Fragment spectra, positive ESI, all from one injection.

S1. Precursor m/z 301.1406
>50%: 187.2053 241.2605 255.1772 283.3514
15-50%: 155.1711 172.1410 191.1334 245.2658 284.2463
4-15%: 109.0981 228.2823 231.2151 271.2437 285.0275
Tentative composition C16H22NaO4+. A better scan would help confirm this. Some main peaks are unassigned, so the spectrum may be mixed. tR 5.9 min.

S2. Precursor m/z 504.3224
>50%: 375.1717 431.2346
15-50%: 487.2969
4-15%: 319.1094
Tentative composition C29H47NO4P+. tR 6.1 min.
Annotated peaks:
- 319.1094: C17H20O4P+ (C12H27N lost)
- 375.1717: C21H28O4P+ (C8H19N lost)
- 431.2346: C25H36O4P+ (C4H11N lost)
- 487.2969: C29H44O4P+ (NH3 lost)
Candidates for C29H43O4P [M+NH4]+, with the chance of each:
- 47% CC(C)(C)c1cc2c(c(C(C)(C)C)c1)OP(=O)(O)Oc1c(cc(C(C)(C)C)cc1C(C)(C)C)C2
- 53% none of these

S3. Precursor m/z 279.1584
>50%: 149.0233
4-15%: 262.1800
[M+H]+ of C16H22O4; a weak lead is Dibutyl phthalate, CCCCOC(=O)c1ccccc1C(=O)OCCCC or something close to it. tR 6.1 min.
Annotated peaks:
- 149.0233: C8H5O3+ (C8H18O lost)
Candidates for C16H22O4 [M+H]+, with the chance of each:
- 51% Dibutyl phthalate, CCCCOC(=O)c1ccccc1C(=O)OCCCC
- 7% Diisobutyl phthalate, CC(C)COC(=O)c1ccccc1C(=O)OCC(C)C
- 5% MEHP, CCCCC(CC)COC(=O)c1ccccc1C(=O)O
- 37% none of these

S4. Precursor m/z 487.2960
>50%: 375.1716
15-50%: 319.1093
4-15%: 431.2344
[M+H]+ of C29H43O4P; best candidate, uncertain: CC(C)(C)c1cc2c(c(C(C)(C)C)c1)OP(=O)(O)Oc1c(cc(C(C)(C)C)cc1C(C)(C)C)C2. tR 6.2 min.
Annotated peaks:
- 319.1093: C17H20O4P+ (C12H24 lost)
- 375.1716: C21H28O4P+ (C8H16 lost)
- 431.2344: C25H36O4P+ (C4H8 lost)
Candidates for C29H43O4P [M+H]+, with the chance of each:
- 54% CC(C)(C)c1cc2c(c(C(C)(C)C)c1)OP(=O)(O)Oc1c(cc(C(C)(C)C)cc1C(C)(C)C)C2
- 4% CC(C)(C)c1ccc2c(C(C)(C)C)c1Cc1c(C(C)(C)C)ccc(c1C(C)(C)C)OP(=O)(O)O2
- 4% COP1(=O)Oc2c(cc(C(C)(C)C)cc2C(C)(C)C)-c2cc(C(C)(C)C)cc(C(C)(C)C)c2O1
- 4% CC(C)(C)c1cc2c(c(C(C)(C)C)c1)Cc1c(cc(C(C)(C)C)cc1C(C)(C)C)OP(=O)(O)O2
- 34% none of these

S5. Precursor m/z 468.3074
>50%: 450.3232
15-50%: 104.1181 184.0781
Ion formula C22H47NO7P+; adduct and structure open. A better scan would help confirm this. Some main peaks are unassigned, so the spectrum may be mixed. tR 6.2 min.

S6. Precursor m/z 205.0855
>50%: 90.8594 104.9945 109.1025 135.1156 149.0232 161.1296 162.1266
Ion formula C12H13O3+; adduct and structure open. A better scan would help confirm this. tR 6.6 min.

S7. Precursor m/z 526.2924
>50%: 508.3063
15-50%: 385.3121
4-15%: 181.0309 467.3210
Tentative composition C30H36N7O2+. A better scan would help confirm this. Some main peaks are unassigned, so the spectrum may be mixed. tR 6.8 min.

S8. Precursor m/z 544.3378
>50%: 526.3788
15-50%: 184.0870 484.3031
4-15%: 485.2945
Tentative composition C28H51NO7P+. A better scan would help confirm this. Some main peaks are unassigned, so the spectrum may be mixed. tR 6.8 min.

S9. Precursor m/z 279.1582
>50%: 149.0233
[M+H]+ of C16H22O4; a weak lead is Dibutyl phthalate, CCCCOC(=O)c1ccccc1C(=O)OCCCC or something close to it. tR 6.9 min.
Annotated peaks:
- 149.0233: C8H5O3+ (C8H18O lost)
Candidates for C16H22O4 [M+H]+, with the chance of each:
- 51% Dibutyl phthalate, CCCCOC(=O)c1ccccc1C(=O)OCCCC
- 7% Diisobutyl phthalate, CC(C)COC(=O)c1ccccc1C(=O)OCC(C)C
- 5% MEHP, CCCCC(CC)COC(=O)c1ccccc1C(=O)O
- 37% none of these

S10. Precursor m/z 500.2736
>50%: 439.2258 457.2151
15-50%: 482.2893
Ion formula C23H44NNaO7P+; adduct and structure open. A better scan would help confirm this. Some main peaks are unassigned, so the spectrum may be mixed. tR 7.1 min.

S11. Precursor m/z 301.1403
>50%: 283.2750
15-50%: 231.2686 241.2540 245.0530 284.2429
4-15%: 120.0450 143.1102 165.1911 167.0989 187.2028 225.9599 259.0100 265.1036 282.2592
Ion formula C16H22NaO4+; adduct and structure open. This ion alone may not settle the call. Some main peaks are unassigned, so the spectrum may be mixed. tR 7.1 min.

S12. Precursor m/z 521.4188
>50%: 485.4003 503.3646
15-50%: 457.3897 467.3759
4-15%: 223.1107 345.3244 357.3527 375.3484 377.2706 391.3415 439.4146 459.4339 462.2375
Tentative composition C32H57O5+. tR 7.2 min.

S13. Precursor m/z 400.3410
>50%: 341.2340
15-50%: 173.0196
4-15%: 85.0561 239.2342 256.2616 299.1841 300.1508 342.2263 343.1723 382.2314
Tentative composition C23H46NO4+. Some main peaks are unassigned, so the spectrum may be mixed. tR 7.3 min.

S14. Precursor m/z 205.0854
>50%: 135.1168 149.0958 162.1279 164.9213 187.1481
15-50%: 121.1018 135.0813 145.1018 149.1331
Tentative composition C12H13O3+. A better scan would help confirm this. tR 7.3 min.

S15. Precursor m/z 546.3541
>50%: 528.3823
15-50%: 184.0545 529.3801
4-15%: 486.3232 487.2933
Tentative composition C28H53NO7P+. A better scan would help confirm this. Some main peaks are unassigned, so the spectrum may be mixed. tR 7.4 min.

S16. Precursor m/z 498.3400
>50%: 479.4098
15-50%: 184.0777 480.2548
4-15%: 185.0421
Tentative composition C27H48NO7+. A better scan would help confirm this. Some main peaks are unassigned, so the spectrum may be mixed. tR 7.5 min.

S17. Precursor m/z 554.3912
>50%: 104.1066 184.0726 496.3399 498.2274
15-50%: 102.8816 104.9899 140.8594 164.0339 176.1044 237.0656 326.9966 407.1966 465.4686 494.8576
Tentative composition C26H57N3O7P+. A better scan would help confirm this. tR 7.5 min.
Annotated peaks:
- 104.1066: C5H14NO+
- 164.0339: C8H6NO3+
- 496.3399: C24H51NO7P+ (C2H6N2 lost)

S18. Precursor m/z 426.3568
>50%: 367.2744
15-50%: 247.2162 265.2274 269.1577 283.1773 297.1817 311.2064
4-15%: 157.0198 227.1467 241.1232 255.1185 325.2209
Tentative composition C25H48NO4+. A better scan would help confirm this. tR 7.5 min.

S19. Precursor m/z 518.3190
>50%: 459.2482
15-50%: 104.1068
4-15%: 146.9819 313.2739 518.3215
Probably LPC 16:0, C24H50NO7P, as [M+Na]+. tR 7.5 min.
Annotated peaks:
- 104.1068: C5H14NO+
- 146.9819: C2H5NaO4P+
- 313.2739: C19H37O3+
- 459.2482: C21H41NaO7P+ (C3H9N lost)
- 518.3215: C24H50NNaO7P+ precursor

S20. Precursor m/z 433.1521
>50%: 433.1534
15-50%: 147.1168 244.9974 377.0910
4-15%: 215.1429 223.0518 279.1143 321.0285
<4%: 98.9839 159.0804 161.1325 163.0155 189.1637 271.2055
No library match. Candidate ion formulas, none certain: C19H31O7P2+ (score 0.26, explains 94%). Precursor loses C4H8 to 377.0910. By mass alone: 161.1325 C12H17+, 147.1168 C11H15+. tR 7.6 min.

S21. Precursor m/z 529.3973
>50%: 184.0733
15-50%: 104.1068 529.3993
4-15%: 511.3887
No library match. Candidate ion formulas, none certain: C25H58N2O7P+ (score 0.28, explains 96%). Precursor loses H2O to 511.3887. By mass alone: 104.1068 C5H14NO+. tR 7.6 min.

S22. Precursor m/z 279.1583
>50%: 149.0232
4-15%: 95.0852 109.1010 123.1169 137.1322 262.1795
Likely formula C16H22O4 ([M+H]+, ion C16H23O4+). tR 7.7 min.
Annotated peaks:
- 95.0852: C7H11+ (C9H12O4 lost)
- 109.1010: C8H13+ (C8H10O4 lost)
- 123.1169: C9H15+ (C7H8O4 lost)
- 137.1322: C10H17+ (C6H6O4 lost)
- 149.0232: C8H5O3+ (C8H18O lost)
Candidates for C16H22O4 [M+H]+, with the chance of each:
- 30% Dibutyl phthalate, CCCCOC(=O)c1ccccc1C(=O)OCCCC
- 7% Diisobutyl phthalate, CC(C)COC(=O)c1ccccc1C(=O)OCC(C)C
- 5% MEHP, CCCCC(CC)COC(=O)c1ccccc1C(=O)O
- 58% none of these

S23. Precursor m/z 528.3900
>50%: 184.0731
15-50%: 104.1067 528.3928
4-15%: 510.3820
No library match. No formula scored well. Precursor loses H2O to 510.3820. By mass alone: 104.1067 C5H14NO+. tR 7.7 min.

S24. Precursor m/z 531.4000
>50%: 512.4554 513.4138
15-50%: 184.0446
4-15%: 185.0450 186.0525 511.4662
Tentative composition C33H55O5+. A better scan would help confirm this. Some main peaks are unassigned, so the spectrum may be mixed. tR 7.8 min.

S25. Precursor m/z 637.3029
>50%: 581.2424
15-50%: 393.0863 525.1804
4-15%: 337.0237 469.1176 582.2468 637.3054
Tentative composition C33H51O8P2+. tR 7.8 min.
Annotated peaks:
- 337.0237: C11H15O8P2+
- 393.0863: C15H23O8P2+
- 469.1176: C21H27O8P2+ (C12H24 lost)
- 525.1804: C25H35O8P2+ (C8H16 lost)
- 581.2424: C29H43O8P2+ (C4H8 lost)
- 637.3054: C33H51O8P2+ precursor
Candidates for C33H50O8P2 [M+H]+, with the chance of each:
- 47% CC(C)(C)c1ccc(OP2(=O)OCC3(CO2)COP(=O)(Oc2ccc(C(C)(C)C)cc2C(C)(C)C)OC3)c(C(C)(C)C)c1
- 53% none of these

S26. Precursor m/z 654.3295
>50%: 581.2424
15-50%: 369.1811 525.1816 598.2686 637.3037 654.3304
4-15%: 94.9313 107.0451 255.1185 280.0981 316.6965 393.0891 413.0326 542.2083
Tentative composition C33H54NO8P2+. tR 7.8 min.
Annotated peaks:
- 369.1811: C19H30O5P+
- 525.1816: C25H35O8P2+ (C8H19N lost)
- 542.2083: C25H38NO8P2+ (C8H16 lost)
- 581.2424: C29H43O8P2+ (C4H11N lost)
- 598.2686: C29H46NO8P2+ (C4H8 lost)
- 637.3037: C33H51O8P2+ (NH3 lost)
- 654.3304: C33H54NO8P2+ precursor
Candidates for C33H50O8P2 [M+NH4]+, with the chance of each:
- 33% CC(C)(C)c1ccc(OP2(=O)OCC3(CO2)COP(=O)(Oc2ccc(C(C)(C)C)cc2C(C)(C)C)OC3)c(C(C)(C)C)c1
- 67% none of these

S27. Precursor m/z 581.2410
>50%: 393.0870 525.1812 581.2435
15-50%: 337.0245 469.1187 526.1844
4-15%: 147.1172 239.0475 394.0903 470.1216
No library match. No formula scored well. Precursor loses C4H8 to 525.1812. By mass alone: 147.1172 C11H15+. tR 7.9 min.

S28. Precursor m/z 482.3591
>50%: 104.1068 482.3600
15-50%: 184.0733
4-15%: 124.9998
Probably LPC O-16:0, C24H52NO6P, as [M+H]+. tR 8.2 min.
Annotated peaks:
- 104.1068: C5H14NO+
- 124.9998: C2H6O4P+
- 184.0733: C5H15NO4P+
- 482.3600: C24H53NO6P+ precursor

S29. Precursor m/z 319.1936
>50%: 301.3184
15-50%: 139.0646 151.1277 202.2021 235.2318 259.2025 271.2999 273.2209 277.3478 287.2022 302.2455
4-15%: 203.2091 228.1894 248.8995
Tentative composition C15H28NO6+. What was isolated is the M+1 isotope of that ion. tR 8.3 min.

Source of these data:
Sample origin: Homo sapiens
Instrument: LTQ Velos ETD
Study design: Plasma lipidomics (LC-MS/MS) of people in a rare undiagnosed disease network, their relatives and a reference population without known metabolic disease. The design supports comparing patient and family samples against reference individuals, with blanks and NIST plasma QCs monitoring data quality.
Method: LC-MS/MS lipidomics positive mode
Material: blood plasma
Clinical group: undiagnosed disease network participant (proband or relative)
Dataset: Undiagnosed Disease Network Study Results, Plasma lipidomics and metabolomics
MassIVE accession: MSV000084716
